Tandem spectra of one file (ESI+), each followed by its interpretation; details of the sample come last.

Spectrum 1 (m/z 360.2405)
(191.1821,5) (209.1908,21)(C14H25O+ loss of C4H9NO5) (237.1839,15) (247.1704,5)(C16H23O2+ loss of C2H11NO4) (251.2010,4)(C16H27O2+ loss of C2H7NO4) (255.1944,18) (265.1810,12)(C16H25O3+ loss of C2H9NO3) (269.2115,100)(C16H29O3+ loss of C2H5NO3) (270.2130,16) (272.2292,7) (297.2054,46)(C17H29O4+ loss of CH5NO2) (298.2066,7) (325.1990,4) (357.2600,8)
Call: [M+NH4]+ of C18H30O6; a weak lead is 2-(1-carboxydodecyl)-5-oxooxolane-2-carboxylic acid, CCCCCCCCCCCC(C(=O)O)C1(C(=O)O)CCC(=O)O1 or something close to it. Observed at 655 s.
Ranked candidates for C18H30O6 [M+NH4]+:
- 0.21 2-(2-methoxycarbonyl-5-oxooxolan-2-yl)dodecanoic acid, CCCCCCCCCCC(C(=O)O)C1(C(=O)OC)CCC(=O)O1
- 0.10 2-(1-carboxydodecyl)-5-oxooxolane-2-carboxylic acid, CCCCCCCCCCCC(C(=O)O)C1(C(=O)O)CCC(=O)O1
- 0.03 CCCCCCCCCCC(C(=O)OC)C1(C(=O)O)CCC(=O)O1 (in silico)
- 0.66 other

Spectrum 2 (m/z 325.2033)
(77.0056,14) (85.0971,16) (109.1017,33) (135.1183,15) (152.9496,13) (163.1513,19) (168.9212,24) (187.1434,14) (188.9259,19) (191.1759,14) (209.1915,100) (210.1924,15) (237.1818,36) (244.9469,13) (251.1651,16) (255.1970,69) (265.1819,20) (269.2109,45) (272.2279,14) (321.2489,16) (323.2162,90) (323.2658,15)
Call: Best ion formula, uncertain: C18H29O5+. Some main peaks are unassigned, so the spectrum may be mixed. Observed at 655 s.

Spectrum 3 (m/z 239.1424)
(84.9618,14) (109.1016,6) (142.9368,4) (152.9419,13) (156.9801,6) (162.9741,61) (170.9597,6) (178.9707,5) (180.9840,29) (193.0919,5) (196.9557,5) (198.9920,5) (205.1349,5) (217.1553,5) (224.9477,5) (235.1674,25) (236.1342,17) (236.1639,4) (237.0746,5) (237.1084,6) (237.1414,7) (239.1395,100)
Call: Small ions: 109.1016 C8H13+. Observed at 658 s.

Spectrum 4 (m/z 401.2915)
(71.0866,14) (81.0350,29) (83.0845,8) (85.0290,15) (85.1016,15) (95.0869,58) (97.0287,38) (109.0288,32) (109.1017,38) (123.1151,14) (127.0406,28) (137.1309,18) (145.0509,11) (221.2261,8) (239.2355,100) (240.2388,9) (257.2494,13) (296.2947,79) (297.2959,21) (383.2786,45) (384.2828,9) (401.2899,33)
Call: The ion is C22H41O6+. This scan alone may not settle the call. Observed at 659 s.

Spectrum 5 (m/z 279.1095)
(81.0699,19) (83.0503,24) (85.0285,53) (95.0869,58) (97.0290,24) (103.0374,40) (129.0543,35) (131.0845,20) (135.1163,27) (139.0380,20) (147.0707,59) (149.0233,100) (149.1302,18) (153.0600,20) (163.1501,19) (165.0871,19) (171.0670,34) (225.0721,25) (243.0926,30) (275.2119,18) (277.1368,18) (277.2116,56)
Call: Small ions: 97.0290 C5H5O2+, 85.0285 C4H5O2+, 81.0699 C6H9+. Observed at 660 s.

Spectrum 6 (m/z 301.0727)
(165.0189,100)(C8H5O4+ loss of C8H8O2) (166.0237,7) (183.0287,14)(C8H7O5+ loss of C8H6O) (301.0692,22)(C16H13O6+ (precursor))
Call: Best ion formula, uncertain: C16H13O6+. This scan alone may not settle the call. Observed at 666 s.

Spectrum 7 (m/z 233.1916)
(107.0500,20)(C7H7O+ loss of C9H18) (134.9812,4) (135.0809,83)(C9H11O+ loss of C7H14) (136.0863,11) (149.0965,20)(C10H13O+ loss of C6H12) (152.9440,6) (163.1121,100)(C11H15O+ loss of C5H10) (164.1161,8) (177.1266,18) (229.1463,5) (233.1890,32)(C16H25O+ (precursor))
Call: The ion is C16H25O+. This scan alone may not settle the call. Observed at 673 s.

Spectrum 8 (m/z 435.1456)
(109.0632,2) (135.0449,1)(C8H7O2+) (177.0551,2)(C10H9O3+) (187.0746,2) (191.0711,3)(C11H11O3+) (192.0764,1) (199.0162,1) (215.0702,4)(C13H11O3+) (219.0659,19)(C12H11O4+) (220.0687,3) (225.0532,2) (229.0499,4)(C13H9O4+) (243.0661,16)(C14H11O4+ loss of C11H12O3) (244.0733,10)(C14H12O4+•) (245.0756,2) (257.0808,2)(C15H13O4+ loss of C10H10O3) (315.0487,4) (393.1004,1) (407.1477,17)(C24H23O6+ loss of CO) (408.1505,5) (417.1324,2)(C25H21O6+ loss of H2O) (435.1441,100)(C25H23O7+ (precursor))
Call: Best ion formula, uncertain: C25H23O7+. Observed at 678 s.

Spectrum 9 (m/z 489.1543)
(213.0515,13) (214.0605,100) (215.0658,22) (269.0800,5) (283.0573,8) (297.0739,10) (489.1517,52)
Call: Candidate ion formulas, none certain: C24H29N2O5S2+ (95% of fragment height). Observed at 678 s.

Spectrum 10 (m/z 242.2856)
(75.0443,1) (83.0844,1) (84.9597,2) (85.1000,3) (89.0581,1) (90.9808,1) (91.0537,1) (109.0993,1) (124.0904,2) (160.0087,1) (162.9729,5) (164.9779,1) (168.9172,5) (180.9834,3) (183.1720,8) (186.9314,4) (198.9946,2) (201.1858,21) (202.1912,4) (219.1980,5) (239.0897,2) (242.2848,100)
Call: Best ion formula, uncertain: C16H36N+. Observed at 686 s.

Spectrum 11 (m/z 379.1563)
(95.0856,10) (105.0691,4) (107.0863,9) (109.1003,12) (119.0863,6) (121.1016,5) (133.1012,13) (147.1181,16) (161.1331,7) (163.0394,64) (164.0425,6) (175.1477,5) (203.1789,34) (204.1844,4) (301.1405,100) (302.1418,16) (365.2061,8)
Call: Small ions: 161.1331 C12H17+, 133.1012 C10H13+, 121.1016 C9H13+, 119.0863 C9H11+, 107.0863 C8H11+, 95.0856 C7H11+. Observed at 689 s.

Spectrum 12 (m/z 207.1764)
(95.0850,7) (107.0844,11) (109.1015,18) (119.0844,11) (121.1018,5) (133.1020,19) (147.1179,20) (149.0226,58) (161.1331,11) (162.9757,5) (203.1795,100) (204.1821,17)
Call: Best ion formula, uncertain: C14H23O+. This spectrum alone may not be enough to confirm it. Some main peaks are unassigned, so the spectrum may be mixed. Observed at 691 s.

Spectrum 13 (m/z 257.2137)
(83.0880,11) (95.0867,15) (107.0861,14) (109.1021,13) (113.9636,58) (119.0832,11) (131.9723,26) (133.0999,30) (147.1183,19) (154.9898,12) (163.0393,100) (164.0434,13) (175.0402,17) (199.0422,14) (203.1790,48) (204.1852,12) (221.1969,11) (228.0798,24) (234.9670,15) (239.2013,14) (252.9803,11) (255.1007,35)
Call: Best ion formula, uncertain: C15H29O3+. This spectrum alone may not be enough to confirm it. Some main peaks are unassigned, so the spectrum may be mixed. Observed at 692 s.

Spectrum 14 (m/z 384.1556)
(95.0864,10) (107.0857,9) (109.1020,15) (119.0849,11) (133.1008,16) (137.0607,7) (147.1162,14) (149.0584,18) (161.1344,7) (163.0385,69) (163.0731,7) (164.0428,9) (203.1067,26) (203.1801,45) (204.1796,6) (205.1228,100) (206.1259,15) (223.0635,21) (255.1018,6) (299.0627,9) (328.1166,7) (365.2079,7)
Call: Small ions: 137.0607 C8H9O2+, 133.1008 C10H13+, 109.1020 C8H13+, 107.0857 C8H11+, 95.0864 C7H11+. Observed at 698 s.

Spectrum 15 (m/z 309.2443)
(81.0702,22)(C6H9+) (85.1022,6)(C6H13+) (93.0692,8)(C7H9+) (95.0859,35)(C7H11+) (107.0499,8)(C7H7O+) (107.0865,9)(C8H11+) (109.1007,16)(C8H13+) (121.0996,6) (131.0472,10) (135.0440,100)(C8H7O2+ loss of C11H26O) (136.0490,10) (149.0597,8)(C9H9O2+ loss of C10H24O) (151.0397,16) (161.0604,14) (165.0556,12) (175.0774,13) (230.9593,7) (248.9689,6) (305.1492,12) (305.2105,41) (306.2157,15) (307.1879,9)
Call: Best ion formula, uncertain: C19H33O3+. Observed at 704 s.

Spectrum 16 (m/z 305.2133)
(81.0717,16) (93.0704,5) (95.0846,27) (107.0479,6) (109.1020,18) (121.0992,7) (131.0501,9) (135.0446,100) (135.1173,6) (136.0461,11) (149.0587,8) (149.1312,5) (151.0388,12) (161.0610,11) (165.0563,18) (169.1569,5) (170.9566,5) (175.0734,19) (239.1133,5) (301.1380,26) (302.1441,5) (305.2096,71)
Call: Candidate ion formulas, none certain: C19H29O3+ (35% of fragment height). Under C19H29O3+: fragments: 161.0610 C10H9O2+, 151.0388 C8H7O3+, 135.1173 C10H15+, 135.0446 C8H7O2+, 131.0501 C9H7O+, 109.1020 C8H13+, 93.0704 C7H9+. Observed at 704 s.

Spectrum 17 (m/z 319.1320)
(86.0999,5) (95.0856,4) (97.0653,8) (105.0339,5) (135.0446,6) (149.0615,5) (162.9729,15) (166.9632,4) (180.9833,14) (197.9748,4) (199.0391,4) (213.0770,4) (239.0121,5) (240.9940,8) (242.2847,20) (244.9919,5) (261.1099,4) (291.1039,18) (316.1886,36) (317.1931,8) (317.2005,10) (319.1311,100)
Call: The ion is C19H20NaO3+. This ion alone may not settle the call. Observed at 707 s.

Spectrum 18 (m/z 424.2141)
(282.0762,5)(C16H12NO4+ loss of C9H18O) (368.1495,100)(C21H22NO5+ loss of C4H8) (369.1521,28) (370.1560,5) (424.2083,13)(C25H30NO5+ (precursor))
Call: Likely formula C25H29NO5 ([M+H]+, ion C25H30NO5+). Observed at 712 s.

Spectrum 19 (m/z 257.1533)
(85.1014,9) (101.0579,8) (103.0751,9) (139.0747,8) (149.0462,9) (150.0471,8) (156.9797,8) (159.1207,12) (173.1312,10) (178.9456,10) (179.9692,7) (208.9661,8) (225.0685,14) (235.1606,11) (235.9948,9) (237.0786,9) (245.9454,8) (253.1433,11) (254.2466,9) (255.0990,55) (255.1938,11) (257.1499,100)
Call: Small ions: 85.1014 C6H13+. Observed at 717 s.

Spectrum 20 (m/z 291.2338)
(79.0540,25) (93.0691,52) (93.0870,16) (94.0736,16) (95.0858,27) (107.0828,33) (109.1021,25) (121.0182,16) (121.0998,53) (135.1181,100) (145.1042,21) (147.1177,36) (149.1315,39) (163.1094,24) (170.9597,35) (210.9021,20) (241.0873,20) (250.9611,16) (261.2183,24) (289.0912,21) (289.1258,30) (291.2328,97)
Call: The ion is C19H31O2+. Observed at 720 s.

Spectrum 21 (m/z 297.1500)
(241.0859,83)(C15H13O3+ loss of C4H8) (242.0906,12) (255.1022,22)(C16H15O3+ loss of C3H6) (257.1510,6) (257.2465,5) (297.1479,100)(C19H21O3+ (precursor))
Call: Best ion formula, uncertain: C19H21O3+. This scan alone may not settle the call. Observed at 722 s.

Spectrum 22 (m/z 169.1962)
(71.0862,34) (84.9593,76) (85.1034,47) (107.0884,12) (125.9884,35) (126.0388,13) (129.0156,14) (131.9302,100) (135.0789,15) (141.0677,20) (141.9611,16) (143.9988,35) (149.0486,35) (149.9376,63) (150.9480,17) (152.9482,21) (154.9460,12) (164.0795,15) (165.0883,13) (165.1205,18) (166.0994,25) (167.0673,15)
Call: Best ion formula, uncertain: C12H25+. Some main peaks are unassigned, so the spectrum may be mixed. Observed at 727 s.

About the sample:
Mass spectrometer: Maxis II HD Bruker q-TOF
Study design: A spectral library dataset of NIH natural products plate 15 acquired with different MS/MS precursor filtering (isolation) windows from 0.5 to 10 Da. The design tests how window width affects acquisition; blanks are included.
This injection: method: filtering window 9 Da; material: NIH natural products library plate 15
Project: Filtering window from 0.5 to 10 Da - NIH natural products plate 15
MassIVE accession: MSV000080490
